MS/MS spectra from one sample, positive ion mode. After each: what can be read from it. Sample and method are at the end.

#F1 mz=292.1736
faint: 77.0999, 81.0686, 86.0939, 119.0871, 121.0621, 131.0708, 143.0866, 149.0236 [C8H5O3+], 153.1255, 154.1231, 157.0654, 161.1310 [C12H17+], 163.0789, 168.1024, 171.1311, 173.0674, 179.1480, 195.0993, 207.1030, 213.1466 [C12H21O3+], 216.1311, 217.8004, 233.1086, 233.1630, 235.0753, 235.1321, 247.1671, 249.0251, 252.1398, 254.1967, 284.8181 | moderate: 96.0881 | intense: 95.0848 [C7H11+], 155.1068 [C9H15O2+], 215.1294
Best ion formula, uncertain: C13H26NO6+. This ion alone may not settle the call. Elutes at 4.3 min.

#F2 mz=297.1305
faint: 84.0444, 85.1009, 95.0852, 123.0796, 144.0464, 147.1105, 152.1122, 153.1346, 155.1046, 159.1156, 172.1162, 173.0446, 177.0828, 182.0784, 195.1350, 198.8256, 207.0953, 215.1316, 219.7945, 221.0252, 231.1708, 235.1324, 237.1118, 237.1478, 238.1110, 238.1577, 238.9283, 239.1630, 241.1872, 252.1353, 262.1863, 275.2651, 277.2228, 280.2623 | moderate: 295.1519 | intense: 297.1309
Best ion formula, uncertain: C13H22NaO6+. Elutes at 4.3 min.

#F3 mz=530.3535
faint: 89.0600 [C4H9O2+], 102.0663, 125.0788, 126.0912, 131.0665, 133.0596, 133.0876, 146.0938, 155.1024, 161.1368, 165.1131, 183.1373 [C11H19O2+], 209.1310 [C16H17+], 243.1460, 273.1869, 274.1802 [C17H24NO2+], 312.1512, 331.1700, 394.8617, 414.2881, 464.2408, 465.2045, 468.3034, 479.1338, 488.7875, 514.2837, 527.3478, 528.3011, 528.3306 | moderate: 87.0452, 144.1104, 177.1118, 513.3240 [C24H49O11+], 514.3312 | intense: 143.1071 [C8H15O2+], 530.3523 [C24H52NO11+ (precursor)]
Likely formula C24H48O11 ([M+NH4]+, ion C24H52NO11+). Likely class: Fatty Acyls. A better scan would help confirm this. Elutes at 4.4 min.
Possible structures for C24H48O11 [M+NH4]+ (probability): CCCCCC(=O)OCCOCCOCCOCCOCCOCCOCCOCCOCCO (0.39); CCC(C)CC(=O)OCCOCCOCCOCCOCCOCCOCCOCCOCCO (in silico) (0.06); not listed (0.55)

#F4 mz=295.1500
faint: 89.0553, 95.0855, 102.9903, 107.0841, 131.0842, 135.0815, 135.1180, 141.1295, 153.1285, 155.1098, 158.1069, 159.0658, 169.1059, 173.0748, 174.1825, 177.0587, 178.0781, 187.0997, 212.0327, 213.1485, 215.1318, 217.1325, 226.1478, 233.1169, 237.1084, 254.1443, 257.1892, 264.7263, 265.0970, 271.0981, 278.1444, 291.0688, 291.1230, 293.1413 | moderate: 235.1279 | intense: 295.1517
Best ion formula, uncertain: C14H24NaO5+. A better scan would help confirm this. Elutes at 4.4 min.

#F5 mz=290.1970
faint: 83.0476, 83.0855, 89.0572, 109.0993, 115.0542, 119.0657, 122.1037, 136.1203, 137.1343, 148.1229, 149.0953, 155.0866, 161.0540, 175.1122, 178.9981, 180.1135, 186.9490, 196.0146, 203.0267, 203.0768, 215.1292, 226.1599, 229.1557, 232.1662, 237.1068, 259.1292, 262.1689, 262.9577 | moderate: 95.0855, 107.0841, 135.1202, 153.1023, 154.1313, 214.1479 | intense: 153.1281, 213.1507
Best ion formula, uncertain: C14H28NO5+. This ion alone may not settle the call. Some main peaks are unassigned, so the spectrum may be mixed. Elutes at 4.4 min.

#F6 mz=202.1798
faint: 123.0400, 129.1021, 131.9789, 138.0975, 155.0757, 156.0889, 156.1735 [C10H22N+], 157.0993, 161.0959, 164.1379, 176.0172, 184.1408, 184.1697 [C11H22NO+], 184.2087, 185.1792, 196.1218 | moderate: 174.1855 [C10H24NO+] | intense: 202.1797 [C11H24NO2+ (precursor)]
Likely formula C11H23NO2 ([M+H]+, ion C11H24NO2+). A better scan would help confirm this. Elutes at 4.4 min.

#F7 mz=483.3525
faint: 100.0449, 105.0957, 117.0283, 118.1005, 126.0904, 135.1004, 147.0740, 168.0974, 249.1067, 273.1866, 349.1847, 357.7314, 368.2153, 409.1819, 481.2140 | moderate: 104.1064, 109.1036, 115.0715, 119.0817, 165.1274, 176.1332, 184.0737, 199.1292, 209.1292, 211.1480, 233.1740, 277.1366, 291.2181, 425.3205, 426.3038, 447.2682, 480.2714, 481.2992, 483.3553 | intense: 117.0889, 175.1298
Composition C24H51O9+; not identified further. Some main peaks are unassigned, so the spectrum may be mixed. Elutes at 4.4 min.

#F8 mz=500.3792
faint: 90.0609, 158.0893, 232.1230, 251.1488 [C11H23O6+], 329.0930, 349.2693, 378.1581, 390.1444 | moderate: 109.1000 [C8H13+], 115.0754 [C6H11O2+], 124.0818, 133.0842, 149.1295, 159.1144, 163.0747 [C10H11O2+], 175.1172, 175.1343 [C12H17N+•], 176.1366, 177.1121, 185.0752, 221.1539 [C14H21O2+], 255.1608, 279.1133, 291.2180, 309.2248 [C15H33O6+], 439.1920, 464.5321, 483.2729, 497.2051, 498.2106, 498.2892 | intense: 117.0904 [C6H13O2+], 233.1758 [C15H23NO+•], 483.3537 [C24H51O9+], 484.3627, 500.3767 [C24H54NO9+ (precursor)]
Best ion formula, uncertain: C24H54NO9+. Elutes at 4.4 min.

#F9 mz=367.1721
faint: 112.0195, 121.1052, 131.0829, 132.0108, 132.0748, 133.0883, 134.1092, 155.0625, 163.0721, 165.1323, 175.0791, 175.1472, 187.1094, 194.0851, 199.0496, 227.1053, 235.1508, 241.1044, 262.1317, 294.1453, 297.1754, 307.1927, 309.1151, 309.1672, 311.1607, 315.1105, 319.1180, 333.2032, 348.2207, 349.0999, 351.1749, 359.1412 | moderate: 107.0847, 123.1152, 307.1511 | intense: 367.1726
Best ion formula, uncertain: C17H28NaO7+. A better scan would help confirm this. Elutes at 4.4 min.

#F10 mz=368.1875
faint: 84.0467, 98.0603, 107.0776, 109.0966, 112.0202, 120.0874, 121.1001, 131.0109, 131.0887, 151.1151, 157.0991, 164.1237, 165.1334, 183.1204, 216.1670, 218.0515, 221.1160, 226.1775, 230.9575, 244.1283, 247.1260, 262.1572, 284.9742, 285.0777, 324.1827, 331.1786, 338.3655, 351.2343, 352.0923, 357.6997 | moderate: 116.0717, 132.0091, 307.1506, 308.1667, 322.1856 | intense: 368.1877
Best ion formula, uncertain: C19H30NO4S+. A better scan would help confirm this. Elutes at 4.5 min.

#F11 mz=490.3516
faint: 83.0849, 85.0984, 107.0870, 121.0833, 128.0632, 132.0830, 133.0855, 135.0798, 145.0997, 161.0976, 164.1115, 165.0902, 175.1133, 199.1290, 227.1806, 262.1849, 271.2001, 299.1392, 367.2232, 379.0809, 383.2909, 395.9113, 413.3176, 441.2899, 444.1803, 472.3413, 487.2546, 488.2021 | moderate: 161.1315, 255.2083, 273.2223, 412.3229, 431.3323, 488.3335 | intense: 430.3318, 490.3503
Composition C29H48NO5+; not identified further. Elutes at 4.5 min.

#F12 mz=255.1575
faint: 97.0594, 125.0967, 151.1507, 153.1322, 154.0639, 186.0527, 191.1415, 193.1584, 194.0220, 197.1466, 198.1007, 207.0543, 212.1261, 219.1621, 221.1481, 229.2174 | moderate: 109.1006 [C8H13+], 111.0786 [C5H12NaO+], 137.0959 [C9H13O+], 167.1415 [C11H19O+], 196.1392, 199.0973, 239.1509 | intense: 195.1367 [C12H19O2+], 255.1574 [C12H24NaO4+ (precursor)]
Best ion formula, uncertain: C12H24NaO4+. Elutes at 4.5 min.

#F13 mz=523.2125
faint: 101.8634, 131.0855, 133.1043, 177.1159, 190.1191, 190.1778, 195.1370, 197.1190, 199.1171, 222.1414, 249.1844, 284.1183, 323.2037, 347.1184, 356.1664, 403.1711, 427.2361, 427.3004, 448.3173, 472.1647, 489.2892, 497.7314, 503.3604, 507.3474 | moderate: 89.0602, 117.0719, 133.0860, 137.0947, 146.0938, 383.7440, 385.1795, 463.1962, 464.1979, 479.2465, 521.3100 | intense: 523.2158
Best ion formula, uncertain: C24H36NaO11+. A better scan would help confirm this. Elutes at 4.5 min.

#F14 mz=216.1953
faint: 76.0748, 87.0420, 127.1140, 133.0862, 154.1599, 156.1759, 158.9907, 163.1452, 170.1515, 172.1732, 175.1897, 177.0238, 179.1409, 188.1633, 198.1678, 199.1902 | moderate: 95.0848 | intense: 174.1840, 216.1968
Candidate ion formulas, none certain: C12H26NO2+ 0.21. Losses from the precursor: C2H4 to 188.1633, C2H2O to 174.1840. By mass alone: 174.1840 C10H24NO+, 76.0748 C3H10NO+. Elutes at 4.5 min.

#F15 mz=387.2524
faint: 81.0685, 93.0700 [C7H9+], 95.0812, 123.0850, 126.1041, 137.0206, 149.9468, 164.0799, 172.0120, 184.1207, 204.0634, 223.1575, 229.1414 [C12H21O4+], 239.1501, 239.1739, 243.1395, 247.1648, 250.0442, 253.2053, 262.2024, 268.1586, 287.1215, 299.1989 [C20H27O2+], 317.2127, 323.2460, 325.6831, 333.2253, 352.2313, 371.2614 | moderate: 129.0694 [C10H9+], 226.1250, 259.8106, 351.2339, 370.2482 [C24H34O3+•], 385.2146 | intense: 369.2394 [C24H33O3+]
Likely formula C24H34O4 ([M+H]+, ion C24H35O4+). Likely class: Steroids and steroid derivatives. Elutes at 4.5 min.

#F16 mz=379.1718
faint: 85.0643 [C5H9O+], 87.0480, 91.0535 [C7H7+], 111.0756, 117.0715, 121.1010 [C9H13+], 149.0930 [C8H14NaO+], 149.1293, 151.0406, 152.0788, 169.1212 [C10H17O2+], 177.1266 [C12H17O+], 180.1480, 229.1180 [C13H18NaO2+], 247.1696 [C16H23O2+], 253.0484, 259.1326 [C16H19O3+], 275.1316, 279.2239, 301.1640 [C15H25O6+], 302.0898, 319.0845, 319.2027, 320.1532, 327.2631, 331.1759 [C16H27O7+], 337.1266 [C15H22NaO7+], 342.1765, 344.2592, 344.2783, 361.2206, 361.2889, 363.2566, 377.2289 | moderate: 319.1532 [C18H23O5+] | intense: 379.1721 [C18H28NaO7+ (precursor)]
Likely formula C18H28O7 ([M+Na]+, ion C18H28NaO7+). Likely class: Carboxylic acids and derivatives. A better scan would help confirm this. Elutes at 4.6 min.

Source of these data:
Sample origin: Homo sapiens
Mass spectrometer: maXis impact HD
Extract: 90% ethanol-water
Method: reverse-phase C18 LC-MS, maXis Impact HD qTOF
Material: stool (fecal swab)
Project: American Gut Phase 1 - Metabolomics
Accession: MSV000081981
